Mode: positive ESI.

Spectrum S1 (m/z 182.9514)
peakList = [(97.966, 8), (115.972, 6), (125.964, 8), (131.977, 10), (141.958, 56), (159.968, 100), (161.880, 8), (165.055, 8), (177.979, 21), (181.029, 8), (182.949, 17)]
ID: Reads as inorganic or metal-containing ion. RT 1.5 min.

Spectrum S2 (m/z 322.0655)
peakList = [(125.014, 5, "C7H6Cl+ chlorobenzyl"), (125.059, 3), (127.014, 5), (152.026, 22, "C8H7ClN+"), (155.026, 57, "C8H8ClO+"), (157.024, 8), (171.137, 100), (172.138, 9), (183.019, 25, "C9H8ClO2+ (*C(C(=O)OC)c1ccccc1Cl)"), (183.105, 3), (184.052, 50, "C9H11ClNO+"), (185.051, 4), (212.047, 78, "C10H11ClNO2+"), (213.050, 16), (214.048, 25), (261.142, 4), (262.057, 3), (322.067, 56, "C16H17ClNO2S+ (precursor)")]
ID: [M+H]+ of C16H16ClNO2S, probably Clopidogrel, COC(=O)C(c1ccccc1Cl)N1CCc2sccc2C1. RT 4.9 min.
Candidates for C16H16ClNO2S [M+H]+, with the chance of each: Clopidogrel, COC(=O)C(c1ccccc1Cl)N1CCc2sccc2C1 0.89 | not listed 0.11

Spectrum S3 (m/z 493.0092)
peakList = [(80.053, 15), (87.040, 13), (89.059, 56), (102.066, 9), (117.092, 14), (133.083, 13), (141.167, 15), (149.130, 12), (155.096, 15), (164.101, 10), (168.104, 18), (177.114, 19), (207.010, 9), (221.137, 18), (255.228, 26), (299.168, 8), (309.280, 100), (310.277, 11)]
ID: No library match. Formula: undetermined. Low-mass fragments fit 117.092 C6H13O2+, 89.059 C4H9O2+. Often a marker: 89.059 (polyethylene glycol unit); isomers are possible. RT 7.4 min.

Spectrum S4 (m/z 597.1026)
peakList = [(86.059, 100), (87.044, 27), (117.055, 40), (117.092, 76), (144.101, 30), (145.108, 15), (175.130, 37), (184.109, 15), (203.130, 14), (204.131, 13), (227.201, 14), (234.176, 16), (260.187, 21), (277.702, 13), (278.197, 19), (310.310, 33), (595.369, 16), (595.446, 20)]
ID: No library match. Formula: undetermined. Low-mass fragments fit 117.092 C6H13O2+, 117.055 C5H9O3+, 87.044 C4H7O2+, 86.059 C4H8NO+. RT 8.8 min.

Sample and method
Source: Homo sapiens
Instrument: maXis
Study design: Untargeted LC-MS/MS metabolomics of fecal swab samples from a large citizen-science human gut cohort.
Material: feces
Extract: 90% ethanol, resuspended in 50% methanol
Clinical group: unhealthy (not otherwise specified)
Study: AmericanGut3K dataset
Accession: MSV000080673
